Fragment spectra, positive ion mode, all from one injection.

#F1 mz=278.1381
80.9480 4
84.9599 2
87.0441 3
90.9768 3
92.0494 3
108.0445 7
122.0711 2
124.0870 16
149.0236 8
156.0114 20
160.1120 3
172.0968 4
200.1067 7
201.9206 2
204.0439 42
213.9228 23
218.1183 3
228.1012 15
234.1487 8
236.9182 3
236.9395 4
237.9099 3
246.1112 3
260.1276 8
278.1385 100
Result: Composition C15H20NO4+; not identified further. This scan alone may not settle the call. Retention 167 s.

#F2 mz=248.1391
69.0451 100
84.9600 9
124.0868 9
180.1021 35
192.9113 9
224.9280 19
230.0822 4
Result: C13H18N3O2+; most likely C13H17N3O2 as [M+H]+. No structure assigned. Retention 168 s.
Peaks: 69.0451 C3H5N2+; 124.0868 C6H10N3+; 180.1021 C10H14NO2+

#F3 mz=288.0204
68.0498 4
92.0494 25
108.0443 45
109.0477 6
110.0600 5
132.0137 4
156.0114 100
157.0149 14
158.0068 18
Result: Tentatively Cc1onc(NS(=O)(=O)c2ccc(N)cc2)c1Cl (C10H10ClN3O3S, [M+H]+). Retention 171 s.
Possible structures for C10H10ClN3O3S [M+H]+ (probability): 67% Cc1onc(NS(=O)(=O)c2ccc(N)cc2)c1Cl; 33% not listed
Peaks: 68.0498 C4H6N+; 92.0494 C6H6N+; 108.0443 C6H6NO+; 110.0600 C6H8NO+; 156.0114 C6H6NO2S+

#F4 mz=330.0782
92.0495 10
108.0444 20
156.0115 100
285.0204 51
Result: Ranked ion formulas (unconfirmed): C17H16NO4S+ 0.38. Mass differences fit C2H7N to 285.0204. Retention 171 s.

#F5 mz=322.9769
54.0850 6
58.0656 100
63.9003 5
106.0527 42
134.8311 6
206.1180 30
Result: Ion formula probably C10H9ClKN4O2S+. This ion alone may not settle the call. Retention 172 s.

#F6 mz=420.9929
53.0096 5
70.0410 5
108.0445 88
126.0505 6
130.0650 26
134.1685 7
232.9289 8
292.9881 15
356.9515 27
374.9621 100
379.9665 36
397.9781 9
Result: Reads as inorganic or metal-containing ion. Retention 173 s.

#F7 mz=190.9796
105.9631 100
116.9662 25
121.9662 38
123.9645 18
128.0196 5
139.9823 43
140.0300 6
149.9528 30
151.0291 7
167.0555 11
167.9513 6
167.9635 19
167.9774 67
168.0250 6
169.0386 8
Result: Reads as inorganic or metal-containing ion. Retention 175 s.

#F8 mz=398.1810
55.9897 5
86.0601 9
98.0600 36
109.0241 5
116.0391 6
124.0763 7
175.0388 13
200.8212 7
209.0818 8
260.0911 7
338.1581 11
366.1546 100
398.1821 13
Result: Mass differences fit CH4O to 366.1546. Retention 186 s.

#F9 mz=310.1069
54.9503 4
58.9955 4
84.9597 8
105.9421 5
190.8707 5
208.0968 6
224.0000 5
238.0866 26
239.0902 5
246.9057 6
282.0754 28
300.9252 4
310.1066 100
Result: C18H16NO4+; most likely C18H15NO4 as [M+H]+. No structure assigned. Retention 186 s.
Possible structures for C18H15NO4 [M+H]+ (probability): 34% ethyl 4-(1,3-dioxo-4H-isoquinolin-2-yl)benzoate, CCOC(=O)c1ccc(N2C(=O)Cc3ccccc3C2=O)cc1; 7% ethyl 2-(4-hydroxyphenyl)-4-oxoquinoline-1-carboxylate, CCOC(=O)n1c(-c2ccc(O)cc2)cc(=O)c2ccccc21; 59% not listed
Peaks: 238.0866 C15H12NO2+; 282.0754 C16H12NO4+; 310.1066 C18H16NO4+ (precursor)

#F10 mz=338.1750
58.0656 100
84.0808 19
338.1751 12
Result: [M+H]+ of C21H23NO3; a weak lead is Olopatadine, CN(C)CCC=C1c2ccccc2COc2ccc(CC(=O)O)cc21 or something close to it. Retention 194 s.
Possible structures for C21H23NO3 [M+H]+ (probability): 46% Olopatadine, CN(C)CCC=C1c2ccccc2COc2ccc(CC(=O)O)cc21; 54% not listed
Peaks: 58.0656 C3H8N+; 84.0808 C5H10N+; 338.1751 C21H24NO3+ (precursor)

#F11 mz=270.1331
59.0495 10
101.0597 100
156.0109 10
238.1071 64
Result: C13H20NO5+; most likely C13H19NO5 as [M+H]+. No structure assigned. Retention 194 s.
Peaks: 59.0495 C3H7O+; 101.0597 C5H9O2+; 238.1071 C12H16NO4+

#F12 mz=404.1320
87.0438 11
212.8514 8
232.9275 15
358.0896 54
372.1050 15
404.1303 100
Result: Mass differences fit CH4O to 372.1050, C2H6O to 358.0896. Retention 197 s.

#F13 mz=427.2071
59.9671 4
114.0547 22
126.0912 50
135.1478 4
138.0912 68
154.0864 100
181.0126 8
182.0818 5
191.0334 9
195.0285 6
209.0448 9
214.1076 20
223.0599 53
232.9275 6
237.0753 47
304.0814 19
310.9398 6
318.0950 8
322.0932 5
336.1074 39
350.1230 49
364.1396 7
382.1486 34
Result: Mass differences fit C2H7N to 382.1486. Retention 198 s.

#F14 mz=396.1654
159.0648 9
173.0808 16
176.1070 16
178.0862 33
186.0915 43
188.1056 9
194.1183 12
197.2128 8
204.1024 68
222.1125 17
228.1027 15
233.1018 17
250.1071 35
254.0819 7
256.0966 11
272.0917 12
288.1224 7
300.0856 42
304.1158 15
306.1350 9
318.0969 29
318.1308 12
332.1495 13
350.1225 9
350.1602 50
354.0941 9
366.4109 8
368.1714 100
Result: C19H26NO8+; most likely C19H25NO8 as [M+H]+. No structure assigned. Retention 200 s.
Peaks: 159.0648 C7H11O4+; 173.0808 C8H13O4+; 176.1070 C11H14NO+; 178.0862 C10H12NO2+; 186.0915 C12H12NO+; 194.1183 C11H16NO2+; 204.1024 C12H14NO2+; 222.1125 C12H16NO3+; 228.1027 C14H14NO2+; 233.1018 C10H17O6+; 250.1071 C13H16NO4+; 288.1224 C16H18NO4+; 300.0856 C16H14NO5+; 304.1158 C13H20O8+•; 306.1350 C16H20NO5+; 318.0969 C16H16NO6+; 318.1308 C14H22O8+•; 332.1495 C18H22NO5+; 350.1225 C17H20NO7+; 350.1602 C18H24NO6+; 368.1714 C18H26NO7+

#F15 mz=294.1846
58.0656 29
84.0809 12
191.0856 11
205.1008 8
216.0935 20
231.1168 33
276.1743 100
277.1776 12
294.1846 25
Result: [M+H]+ of C20H23NO, probably E-10-Hydroxyamitriptyline, CN(C)CCC=C1c2ccccc2CC(O)c2ccccc21. Retention 201 s.
Possible structures for C20H23NO [M+H]+ (probability): 73% E-10-Hydroxyamitriptyline, CN(C)CCC=C1c2ccccc2CC(O)c2ccccc21; 5% CN(C)CCCC1(O)c2ccccc2C=Cc2ccccc21; 22% not listed
Peaks: 58.0656 C3H8N+ dimethyliminium; 84.0809 C5H10N+; 191.0856 C15H11+; 205.1008 C16H13+; 216.0935 C17H12+•; 231.1168 C18H15+; 276.1743 C20H22N+; 294.1846 C20H24NO+ (precursor)

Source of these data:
Acquired on: Q Exactive
Preparation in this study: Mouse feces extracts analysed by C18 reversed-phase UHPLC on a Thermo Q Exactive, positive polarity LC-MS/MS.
Run details: run type: standard
Dataset: SEED - Fpr1
